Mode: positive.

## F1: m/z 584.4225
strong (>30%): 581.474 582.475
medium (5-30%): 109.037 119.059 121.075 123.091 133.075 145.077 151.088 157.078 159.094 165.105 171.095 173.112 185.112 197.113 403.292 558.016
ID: No formula scored well. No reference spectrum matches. It comes off at 432 s.

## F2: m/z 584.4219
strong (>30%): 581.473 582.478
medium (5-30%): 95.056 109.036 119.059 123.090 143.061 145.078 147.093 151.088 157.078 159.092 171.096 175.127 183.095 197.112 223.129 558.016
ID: Low-mass fragments fit 159.092 C10H11N2+, 143.061 C9H7N2+. No formula scored well. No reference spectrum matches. It comes off at 434 s.

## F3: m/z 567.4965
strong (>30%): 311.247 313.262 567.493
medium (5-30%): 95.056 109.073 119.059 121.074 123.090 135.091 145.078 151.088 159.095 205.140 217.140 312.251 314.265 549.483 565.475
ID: Low-mass fragments fit 135.091 C8H11N2+. No formula scored well. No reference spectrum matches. It comes off at 437 s.

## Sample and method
Organism: Moorena bouillonii
Instrument: impact HD
Setting: Papua New Guinea
Shrimp association: shrimp
Extract: dichloromethane-methanol (2:1)
Latitude and longitude as deposited: 10.55 S, 151.04 E
Material: cyanobacterial biomass
Data set: Moorena bouillonii extracts
